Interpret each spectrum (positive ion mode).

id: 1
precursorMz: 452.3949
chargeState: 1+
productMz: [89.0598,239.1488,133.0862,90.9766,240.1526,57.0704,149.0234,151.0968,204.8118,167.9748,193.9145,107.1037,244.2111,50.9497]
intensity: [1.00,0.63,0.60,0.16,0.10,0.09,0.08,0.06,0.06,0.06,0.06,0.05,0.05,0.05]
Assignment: Likely CCCCCCCCCCCCCCOCCOCCOCCOCCOCCO or a close isomer (C24H50O6, [M+NH4]+). (p = 0.72). Elutes at 409 s.
Ranked candidates for C24H50O6 [M+NH4]+: CCCCCCCCCCCCCCOCCOCCOCCOCCOCCO (72%); other (28%)
Annotated peaks: 239.1488 C10H23O6+; 151.0968 C6H15O4+; 57.0704 C4H9+

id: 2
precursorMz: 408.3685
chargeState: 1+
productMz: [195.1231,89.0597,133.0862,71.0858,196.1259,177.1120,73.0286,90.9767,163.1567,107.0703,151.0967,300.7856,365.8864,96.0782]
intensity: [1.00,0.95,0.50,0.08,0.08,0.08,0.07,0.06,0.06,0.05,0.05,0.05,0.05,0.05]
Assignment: [M+NH4]+ of C22H46O5; a weak lead is 2-[2-[2-(2-tetradecoxyethoxy)ethoxy]ethoxy]ethanol, CCCCCCCCCCCCCCOCCOCCOCCOCCO or something close to it. Class: Organooxygen compounds. (p = 0.63). Elutes at 409 s.
Ranked candidates for C22H46O5 [M+NH4]+: 2-[2-[2-(2-tetradecoxyethoxy)ethoxy]ethoxy]ethanol, CCCCCCCCCCCCCCOCCOCCOCCOCCO (63%); other (37%)
Annotated peaks: 195.1231 C8H19O5+; 151.0967 C6H15O4+; 107.0703 C4H11O3+; 73.0286 C3H5O2+; 71.0858 C5H11+

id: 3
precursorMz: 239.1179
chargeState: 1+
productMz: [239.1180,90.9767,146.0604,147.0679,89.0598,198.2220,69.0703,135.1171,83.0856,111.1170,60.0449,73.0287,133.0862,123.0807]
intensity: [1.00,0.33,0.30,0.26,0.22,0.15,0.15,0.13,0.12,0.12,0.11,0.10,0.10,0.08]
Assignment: Best ion formula, uncertain: C15H15N2O+. This spectrum alone may not be enough to confirm it. Elutes at 411 s.

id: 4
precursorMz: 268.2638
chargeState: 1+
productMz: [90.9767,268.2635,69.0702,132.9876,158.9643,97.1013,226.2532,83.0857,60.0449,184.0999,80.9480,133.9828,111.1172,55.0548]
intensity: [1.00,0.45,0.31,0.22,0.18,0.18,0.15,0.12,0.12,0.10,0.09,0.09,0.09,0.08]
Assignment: Best ion formula, uncertain: C17H34NO+. Elutes at 412 s.

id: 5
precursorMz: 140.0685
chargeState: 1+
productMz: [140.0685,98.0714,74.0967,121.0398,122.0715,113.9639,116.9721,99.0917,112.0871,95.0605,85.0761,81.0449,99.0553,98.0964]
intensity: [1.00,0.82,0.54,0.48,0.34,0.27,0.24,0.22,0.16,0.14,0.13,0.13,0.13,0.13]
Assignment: Small ions: 99.0553 C4H7N2O+, 98.0714 C4H8N3+, 95.0605 C5H7N2+, 81.0449 C4H5N2+. Elutes at 413 s.

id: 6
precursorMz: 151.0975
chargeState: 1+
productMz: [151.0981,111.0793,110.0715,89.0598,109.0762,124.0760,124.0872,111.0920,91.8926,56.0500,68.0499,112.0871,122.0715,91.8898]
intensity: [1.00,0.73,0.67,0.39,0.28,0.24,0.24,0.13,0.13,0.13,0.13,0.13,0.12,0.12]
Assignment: Best ion formula, uncertain: C7H11N4+. (p = 0.87). Elutes at 413 s.
Annotated peaks: 151.0981 precursor; 124.0872 C6H10N3+ (loss of HCN); 122.0715 C6H8N3+ (loss of CH3N); 112.0871 C5H10N3+ (loss of C2HN); 111.0920 C6H11N2+ (loss of CN2); 110.0715 C5H8N3+ (loss of C2H3N); 109.0762 C6H9N2+ (loss of CH2N2); 68.0499 C4H6N+ (loss of C3H5N3); 56.0500 C3H6N+ (loss of C4H5N3)

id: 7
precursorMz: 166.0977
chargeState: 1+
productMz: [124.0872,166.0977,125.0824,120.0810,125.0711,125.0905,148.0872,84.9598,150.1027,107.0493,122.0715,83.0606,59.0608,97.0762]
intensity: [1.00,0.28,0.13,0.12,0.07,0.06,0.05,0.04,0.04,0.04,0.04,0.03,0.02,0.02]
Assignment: Likely formula C8H11N3O ([M+H]+, ion C8H12N3O+). (p = 0.88). Elutes at 417 s.
Ranked candidates for C8H11N3O [M+H]+: N-(2,5-dimethylpyrimidin-4-yl)acetamide, CC(=O)Nc1nc(C)ncc1C (in silico) (9%); CC(=O)Nc1cnc(C)nc1C (in silico) (4%); CC(=O)Nc1nc(C)cnc1C (in silico) (4%); other (83%)
Annotated peaks: 166.0977 precursor; 148.0872 C8H10N3+ (loss of H2O); 125.0711 C6H9N2O+ (loss of C2H3N); 124.0872 C6H10N3+ (loss of C2H2O)

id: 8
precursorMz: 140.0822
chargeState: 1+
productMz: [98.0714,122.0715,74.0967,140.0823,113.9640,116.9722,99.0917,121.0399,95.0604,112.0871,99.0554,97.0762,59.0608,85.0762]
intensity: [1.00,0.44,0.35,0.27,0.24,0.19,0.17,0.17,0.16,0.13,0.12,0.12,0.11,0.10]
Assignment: Likely formula C6H9N3O ([M+H]+, ion C6H10N3O+). (p = 0.89). Elutes at 417 s.
Annotated peaks: 140.0823 precursor; 122.0715 C6H8N3+ (loss of H2O); 112.0871 C5H10N3+ (loss of CO); 99.0554 C4H7N2O+ (loss of C2H3N); 98.0714 C4H8N3+ (loss of C2H2O); 97.0762 C5H9N2+ (loss of HNCO); 95.0604 C5H7N2+ (loss of CH3NO); 85.0762 C4H9N2+ (loss of C2HNO); 59.0608 C2H7N2+ (loss of C4H3NO)

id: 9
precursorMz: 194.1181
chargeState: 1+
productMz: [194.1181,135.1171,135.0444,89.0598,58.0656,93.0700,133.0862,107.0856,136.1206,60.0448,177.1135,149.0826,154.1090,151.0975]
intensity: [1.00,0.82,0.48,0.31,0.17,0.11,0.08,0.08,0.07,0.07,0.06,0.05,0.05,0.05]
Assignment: Best ion formula, uncertain: C11H16NO2+. This scan alone may not settle the call. (p = 0.77). Elutes at 420 s.
Ranked candidates: (3-carboxyphenyl)methyl-trimethylazanium, C[N+](C)(C)Cc1cccc(C(=O)O)c1 as [M]+ (24%); (4-carboxyphenyl)methyl-trimethylazanium, C[N+](C)(C)Cc1ccc(C(=O)O)cc1 as [M]+ (13%); 1,3-Benzodioxolylbutanamine, CCC(N)Cc1ccc2c(c1)OCO2 as [M+H]+ (5%); other (58%)
Annotated peaks: 194.1181 precursor; 135.1171 C10H15+ (loss of CHNO2); 135.0444 C8H7O2+ (loss of C3H9N); 107.0856 C8H11+ (loss of C3H5NO2); 93.0700 C7H9+ (loss of C4H7NO2); 60.0448 C2H6NO+ (loss of C9H10O); 58.0656 C3H8N+ (loss of C8H8O2)

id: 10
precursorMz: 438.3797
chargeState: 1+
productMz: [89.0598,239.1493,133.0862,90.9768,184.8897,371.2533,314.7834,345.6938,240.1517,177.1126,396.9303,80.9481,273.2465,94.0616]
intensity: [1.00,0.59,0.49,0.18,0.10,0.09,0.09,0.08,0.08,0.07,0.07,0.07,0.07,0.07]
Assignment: Likely formula C23H48O6 ([M+NH4]+, ion C23H52NO6+). This scan alone may not settle the call. (p = 0.90). Elutes at 421 s.
Ranked candidates for C23H48O6 [M+NH4]+: 2-[2-[2-[2-(2-tridecoxyethoxy)ethoxy]ethoxy]ethoxy]ethanol, CCCCCCCCCCCCCOCCOCCOCCOCCOCCO (39%); other (61%)
Annotated peaks: 239.1493 C10H23O6+ (loss of C13H29N)

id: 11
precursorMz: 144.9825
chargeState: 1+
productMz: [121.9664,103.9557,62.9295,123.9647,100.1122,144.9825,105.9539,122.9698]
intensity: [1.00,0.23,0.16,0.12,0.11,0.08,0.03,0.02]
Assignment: Reads as inorganic or metal-containing ion. (p = 0.80). Elutes at 421 s.

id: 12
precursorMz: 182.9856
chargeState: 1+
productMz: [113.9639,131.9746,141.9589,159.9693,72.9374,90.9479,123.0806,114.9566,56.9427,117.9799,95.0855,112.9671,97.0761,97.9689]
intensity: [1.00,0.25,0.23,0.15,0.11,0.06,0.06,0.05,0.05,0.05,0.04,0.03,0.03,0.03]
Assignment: Reads as inorganic or metal-containing ion. (p = 0.80). Elutes at 421 s.

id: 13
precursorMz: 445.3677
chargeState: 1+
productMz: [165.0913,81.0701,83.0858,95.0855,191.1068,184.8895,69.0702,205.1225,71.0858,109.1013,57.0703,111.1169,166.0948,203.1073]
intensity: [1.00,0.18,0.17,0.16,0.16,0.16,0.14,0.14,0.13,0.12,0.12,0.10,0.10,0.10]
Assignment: Likely formula C29H48O3 ([M+H]+, ion C29H49O3+). (p = 0.72). Elutes at 423 s.
Ranked candidates for C29H48O3 [M+H]+: Cc1c(C)c2c(c(C)c1O)CC(=O)C(C)(CCCC(C)CCCC(C)CCCC(C)C)O2 (13%); Cc1c(C)c2c(c(C)c1O)CCC(C)(CCCC(C)CCCC(C)CCCC1(C)CO1)O2 (in silico) (3%); other (84%)
Annotated peaks: 205.1225 C13H17O2+; 203.1073 C13H15O2+; 191.1068 C12H15O2+; 165.0913 C10H13O2+; 111.1169 C8H15+; 109.1013 C8H13+; 95.0855 C7H11+; 83.0858 C6H11+; 81.0701 C6H9+; 71.0858 C5H11+; 69.0702 C5H9+; 57.0703 C4H9+

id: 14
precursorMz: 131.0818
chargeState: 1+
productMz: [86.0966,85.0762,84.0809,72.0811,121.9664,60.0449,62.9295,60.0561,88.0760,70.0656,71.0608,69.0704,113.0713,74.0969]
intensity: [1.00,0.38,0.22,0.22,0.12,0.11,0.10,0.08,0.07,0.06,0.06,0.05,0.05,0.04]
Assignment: Likely formula C5H10N2O2 ([M+H]+, ion C5H11N2O2+). Elutes at 425 s.

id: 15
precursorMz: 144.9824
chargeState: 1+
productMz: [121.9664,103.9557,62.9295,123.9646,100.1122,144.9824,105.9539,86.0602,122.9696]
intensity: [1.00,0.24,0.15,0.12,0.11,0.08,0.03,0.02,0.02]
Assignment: Reads as inorganic or metal-containing ion. (p = 0.80). Elutes at 433 s.

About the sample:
Sample origin: Homo sapiens
Acquired on: Q Exactive
Study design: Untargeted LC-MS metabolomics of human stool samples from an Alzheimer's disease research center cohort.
Material: stool
Data set: U19 Stanford ADRC Samples
